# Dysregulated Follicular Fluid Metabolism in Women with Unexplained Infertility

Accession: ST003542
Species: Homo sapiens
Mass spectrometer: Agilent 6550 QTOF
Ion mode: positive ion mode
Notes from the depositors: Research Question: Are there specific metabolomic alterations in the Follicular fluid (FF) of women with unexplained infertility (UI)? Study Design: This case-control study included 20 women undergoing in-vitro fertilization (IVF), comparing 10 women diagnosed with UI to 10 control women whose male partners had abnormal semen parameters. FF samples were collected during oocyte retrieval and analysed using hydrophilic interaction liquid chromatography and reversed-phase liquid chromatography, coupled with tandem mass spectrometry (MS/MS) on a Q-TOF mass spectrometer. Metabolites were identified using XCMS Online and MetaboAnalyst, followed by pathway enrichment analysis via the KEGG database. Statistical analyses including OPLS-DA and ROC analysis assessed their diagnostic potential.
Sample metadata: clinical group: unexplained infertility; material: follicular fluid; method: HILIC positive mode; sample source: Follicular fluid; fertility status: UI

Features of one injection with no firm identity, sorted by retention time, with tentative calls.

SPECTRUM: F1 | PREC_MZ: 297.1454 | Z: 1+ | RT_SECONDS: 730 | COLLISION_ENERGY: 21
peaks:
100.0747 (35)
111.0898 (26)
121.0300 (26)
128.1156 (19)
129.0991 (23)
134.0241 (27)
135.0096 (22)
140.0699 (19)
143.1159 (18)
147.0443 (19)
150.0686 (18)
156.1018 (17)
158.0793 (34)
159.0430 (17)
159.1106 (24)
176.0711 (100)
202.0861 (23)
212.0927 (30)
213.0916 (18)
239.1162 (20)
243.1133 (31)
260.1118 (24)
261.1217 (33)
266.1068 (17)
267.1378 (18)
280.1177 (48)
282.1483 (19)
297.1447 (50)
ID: Precursor loses NH3 to 280.1177, 3 H2O to 243.1133. Fragments with one fitting formula: 143.1159 C7H15N2O+, 100.0747 C5H10NO+. Formula: undetermined. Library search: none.

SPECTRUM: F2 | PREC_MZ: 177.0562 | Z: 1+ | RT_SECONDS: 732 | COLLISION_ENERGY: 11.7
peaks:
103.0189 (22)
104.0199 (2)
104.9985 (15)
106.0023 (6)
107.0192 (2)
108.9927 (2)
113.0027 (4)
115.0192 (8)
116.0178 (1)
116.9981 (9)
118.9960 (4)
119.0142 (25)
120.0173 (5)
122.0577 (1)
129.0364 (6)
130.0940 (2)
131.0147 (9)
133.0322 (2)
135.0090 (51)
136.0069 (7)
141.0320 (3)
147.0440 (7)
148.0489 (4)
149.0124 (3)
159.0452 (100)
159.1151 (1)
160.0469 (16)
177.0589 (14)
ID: Probably not a sample metabolite as such: aluminium adduct ion, AlC5H12NO4+.

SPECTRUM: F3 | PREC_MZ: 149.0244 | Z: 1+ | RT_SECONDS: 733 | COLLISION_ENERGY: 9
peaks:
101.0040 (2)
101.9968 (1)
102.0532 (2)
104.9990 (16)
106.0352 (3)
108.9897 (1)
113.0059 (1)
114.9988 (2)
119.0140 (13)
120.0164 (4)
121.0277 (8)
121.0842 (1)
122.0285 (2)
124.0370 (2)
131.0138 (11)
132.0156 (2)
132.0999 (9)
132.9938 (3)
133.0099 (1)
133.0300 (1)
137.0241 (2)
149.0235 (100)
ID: Precursor loses H2O to 131.0138, CH2O to 119.0140. Formula: undetermined. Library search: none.

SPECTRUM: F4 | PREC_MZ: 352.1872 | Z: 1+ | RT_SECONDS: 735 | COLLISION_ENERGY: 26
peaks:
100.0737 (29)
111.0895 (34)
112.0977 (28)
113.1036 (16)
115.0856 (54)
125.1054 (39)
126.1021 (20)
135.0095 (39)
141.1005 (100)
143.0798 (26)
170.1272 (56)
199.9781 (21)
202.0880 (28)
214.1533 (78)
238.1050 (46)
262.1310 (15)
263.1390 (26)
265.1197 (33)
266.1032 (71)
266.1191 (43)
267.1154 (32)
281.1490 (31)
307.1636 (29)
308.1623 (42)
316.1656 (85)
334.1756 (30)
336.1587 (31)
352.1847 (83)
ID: Precursor loses H2O to 334.1756, 2 H2O to 316.1656. Fragments with one fitting formula: 170.1272 C8H16N3O+, 143.0798 C6H11N2O2+, 141.1005 C7H13N2O+, 115.0856 C5H11N2O+. Formula: undetermined. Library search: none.

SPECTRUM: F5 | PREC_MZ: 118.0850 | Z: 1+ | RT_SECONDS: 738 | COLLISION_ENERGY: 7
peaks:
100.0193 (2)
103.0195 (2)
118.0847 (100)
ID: Ion formula C5H12NO2+; adduct and structure open. A better scan would help confirm this.

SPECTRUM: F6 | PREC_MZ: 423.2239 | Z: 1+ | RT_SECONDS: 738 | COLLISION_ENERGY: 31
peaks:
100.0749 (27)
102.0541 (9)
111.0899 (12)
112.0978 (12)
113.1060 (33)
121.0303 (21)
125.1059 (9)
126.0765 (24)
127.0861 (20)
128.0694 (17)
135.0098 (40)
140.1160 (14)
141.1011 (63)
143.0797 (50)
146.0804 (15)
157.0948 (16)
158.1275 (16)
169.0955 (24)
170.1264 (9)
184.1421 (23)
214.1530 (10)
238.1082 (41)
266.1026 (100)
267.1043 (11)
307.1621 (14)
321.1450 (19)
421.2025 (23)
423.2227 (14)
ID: Fragments with one fitting formula: 170.1264 C8H16N3O+, 169.0955 C8H13N2O2+, 158.1275 C7H16N3O+, 143.0797 C6H11N2O2+, 141.1011 C7H13N2O+, 128.0694 C6H10NO2+, 125.1059 C7H13N2+, 113.1060 C6H13N2+, 102.0541 C4H8NO2+, 100.0749 C5H10NO+. Formula: undetermined. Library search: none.

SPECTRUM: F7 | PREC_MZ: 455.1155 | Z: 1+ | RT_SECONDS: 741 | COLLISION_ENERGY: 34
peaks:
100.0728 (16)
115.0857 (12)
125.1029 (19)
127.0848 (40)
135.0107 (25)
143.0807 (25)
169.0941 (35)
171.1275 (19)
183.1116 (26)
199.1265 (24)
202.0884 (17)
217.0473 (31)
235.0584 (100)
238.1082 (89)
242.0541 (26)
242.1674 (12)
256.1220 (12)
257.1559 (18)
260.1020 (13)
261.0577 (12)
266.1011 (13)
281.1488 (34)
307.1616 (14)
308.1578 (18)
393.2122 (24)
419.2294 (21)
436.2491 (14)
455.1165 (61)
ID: Fragments with one fitting formula: 127.0848 C6H11N2O+, 115.0857 C5H11N2O+. Formula: undetermined. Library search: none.

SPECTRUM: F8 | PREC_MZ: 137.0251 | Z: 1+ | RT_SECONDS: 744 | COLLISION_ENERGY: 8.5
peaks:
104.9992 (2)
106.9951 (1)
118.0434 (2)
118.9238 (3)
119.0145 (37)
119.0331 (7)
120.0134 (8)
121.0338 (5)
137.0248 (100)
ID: Tentative composition C4H9O3S+.
Assigned peaks: 137.0248 C4H9O3S+ precursor | 119.0145 C4H7O2S+ (H2O lost) | 104.9992 C3H5O2S+ (CH4O lost)
